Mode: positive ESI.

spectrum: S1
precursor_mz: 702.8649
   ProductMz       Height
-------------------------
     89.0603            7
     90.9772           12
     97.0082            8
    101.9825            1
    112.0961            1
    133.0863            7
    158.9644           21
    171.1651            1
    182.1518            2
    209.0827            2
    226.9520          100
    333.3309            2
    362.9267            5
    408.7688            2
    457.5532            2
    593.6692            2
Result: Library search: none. No formula scored well. Fragments with one fitting formula: 133.0863 C6H13O3+, 89.0603 C4H9O2+. Retention 9.8 min. Collision energy 27.5.

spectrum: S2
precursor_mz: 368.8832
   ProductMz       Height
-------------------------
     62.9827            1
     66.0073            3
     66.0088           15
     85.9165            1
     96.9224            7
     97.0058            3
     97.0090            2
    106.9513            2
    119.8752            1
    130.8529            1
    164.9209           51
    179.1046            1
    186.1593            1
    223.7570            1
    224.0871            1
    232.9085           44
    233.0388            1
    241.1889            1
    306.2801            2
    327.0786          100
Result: Likely inorganic or metal-containing ion. Estimated probability 0.80. The spectrum may be mixed. Retention 10.5 min. Collision energy 27.5.

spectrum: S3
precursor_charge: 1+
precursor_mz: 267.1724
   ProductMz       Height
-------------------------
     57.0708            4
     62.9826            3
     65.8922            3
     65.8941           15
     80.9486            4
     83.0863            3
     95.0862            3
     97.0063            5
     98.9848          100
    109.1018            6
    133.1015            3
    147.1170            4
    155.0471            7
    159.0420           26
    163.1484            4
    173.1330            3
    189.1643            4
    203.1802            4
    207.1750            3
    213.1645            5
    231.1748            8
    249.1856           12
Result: Ion formula probably C12H28O4P+. Class: Organic phosphoric acids and derivatives. Estimated probability 0.69. The spectrum may be mixed. Retention 10.7 min. Collision energy 27.5.
Assigned peaks: 163.1484 C12H19+; 155.0471 C4H12O4P+; 109.1018 C8H13+; 98.9848 H4O4P+
Possible structures for C12H27O4P [M+H]+ (probability): Tributyl phosphate, CCCCOP(=O)(OCCCC)OCCCC: 0.34; Triisobutyl phosphate, CC(C)COP(=O)(OCC(C)C)OCC(C)C: 0.05; none of these: 0.61

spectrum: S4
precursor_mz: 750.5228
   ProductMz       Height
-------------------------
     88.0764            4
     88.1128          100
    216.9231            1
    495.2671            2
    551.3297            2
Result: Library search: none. Ranked ion formulas (unconfirmed): C46H73NO5P+, score 0.15. Fragments with one fitting formula: 88.1128 C5H14N+. The spectrum may be mixed. Retention 10.8 min. Collision energy 27.5.

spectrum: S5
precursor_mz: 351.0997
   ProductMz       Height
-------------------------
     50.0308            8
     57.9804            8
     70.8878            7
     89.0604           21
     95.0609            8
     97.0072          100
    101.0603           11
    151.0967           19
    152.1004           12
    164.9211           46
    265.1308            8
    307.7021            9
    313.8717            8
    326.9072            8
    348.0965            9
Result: Composition C19H20KO4+; not identified further. This ion alone may not settle the call. Some main peaks are unassigned, so the spectrum may be mixed. Retention 11.2 min. Collision energy 27.5.

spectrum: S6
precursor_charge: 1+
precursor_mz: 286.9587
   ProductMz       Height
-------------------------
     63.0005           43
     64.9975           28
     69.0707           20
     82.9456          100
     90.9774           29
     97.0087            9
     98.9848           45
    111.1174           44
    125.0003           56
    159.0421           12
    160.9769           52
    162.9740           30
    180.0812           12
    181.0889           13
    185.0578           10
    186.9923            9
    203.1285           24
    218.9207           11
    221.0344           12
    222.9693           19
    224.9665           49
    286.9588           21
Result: Composition C6H13Cl3O4P+; not identified further. What was isolated is the M+2 isotope of that ion. The spectrum may be mixed. Retention 13.0 min. Collision energy 27.5.

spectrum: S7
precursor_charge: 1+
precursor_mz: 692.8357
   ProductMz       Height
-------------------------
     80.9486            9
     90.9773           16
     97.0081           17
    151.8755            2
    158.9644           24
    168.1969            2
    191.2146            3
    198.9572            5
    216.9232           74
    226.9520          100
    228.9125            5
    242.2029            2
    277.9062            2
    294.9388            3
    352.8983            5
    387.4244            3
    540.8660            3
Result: Likely inorganic or metal-containing ion. Estimated probability 0.80. Retention 13.7 min. Collision energy 27.5.

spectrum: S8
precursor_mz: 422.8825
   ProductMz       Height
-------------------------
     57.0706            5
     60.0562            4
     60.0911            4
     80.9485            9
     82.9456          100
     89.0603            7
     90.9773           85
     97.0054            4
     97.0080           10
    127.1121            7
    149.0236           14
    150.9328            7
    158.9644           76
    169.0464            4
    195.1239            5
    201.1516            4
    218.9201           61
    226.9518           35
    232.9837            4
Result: Likely inorganic or metal-containing ion. Estimated probability 0.80. Retention 21.6 min. Collision energy 27.5.

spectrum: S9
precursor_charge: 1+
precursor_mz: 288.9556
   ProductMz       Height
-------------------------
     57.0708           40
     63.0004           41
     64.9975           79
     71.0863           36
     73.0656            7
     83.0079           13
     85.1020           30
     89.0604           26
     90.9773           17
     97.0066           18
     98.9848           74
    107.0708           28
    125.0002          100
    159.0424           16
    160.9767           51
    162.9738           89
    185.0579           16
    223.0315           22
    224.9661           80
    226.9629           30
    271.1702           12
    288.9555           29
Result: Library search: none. No formula scored well. The spectrum may be mixed. Retention 23.2 min. Collision energy 27.5.

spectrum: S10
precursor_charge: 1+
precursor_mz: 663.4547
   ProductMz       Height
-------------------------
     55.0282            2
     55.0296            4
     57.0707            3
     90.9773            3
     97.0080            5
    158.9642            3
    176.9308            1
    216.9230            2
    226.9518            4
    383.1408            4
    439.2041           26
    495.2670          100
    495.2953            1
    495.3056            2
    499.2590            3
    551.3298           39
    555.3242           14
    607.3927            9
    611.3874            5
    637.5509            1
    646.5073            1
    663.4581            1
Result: Likely Tris(2,4-di-tert-butylphenyl)phosphate, CC(C)(C)c1ccc(OP(=O)(Oc2ccc(C(C)(C)C)cc2C(C)(C)C)Oc2ccc(C(C)(C)C)cc2C(C)(C)C)c(C(C)(C)C)c1 (C42H63O4P, [M+H]+). Class: Organic phosphoric acids and derivatives. Estimated probability 0.77. Retention 23.2 min. Collision energy 27.5.
Assigned peaks: 663.4581 C42H64O4P+ (precursor); 607.3927 C38H56O4P+ loss of C4H8; 551.3298 C34H48O4P+; 495.2670 C30H40O4P+; 439.2041 C26H32O4P+; 383.1408 C22H24O4P+
Possible structures for C42H63O4P [M+H]+ (probability): Tris(2,4-di-tert-butylphenyl)phosphate, CC(C)(C)c1ccc(OP(=O)(Oc2ccc(C(C)(C)C)cc2C(C)(C)C)Oc2ccc(C(C)(C)C)cc2C(C)(C)C)c(C(C)(C)C)c1: 0.77; tris(3,5-ditert-butylphenyl) phosphate, CC(C)(C)c1cc(OP(=O)(Oc2cc(C(C)(C)C)cc(C(C)(C)C)c2)Oc2cc(C(C)(C)C)cc(C(C)(C)C)c2)cc(C(C)(C)C)c1: 0.04; none of these: 0.19

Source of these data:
Acquired on: Thermo Q Exactive Orbitrap
Run type: blank
Method: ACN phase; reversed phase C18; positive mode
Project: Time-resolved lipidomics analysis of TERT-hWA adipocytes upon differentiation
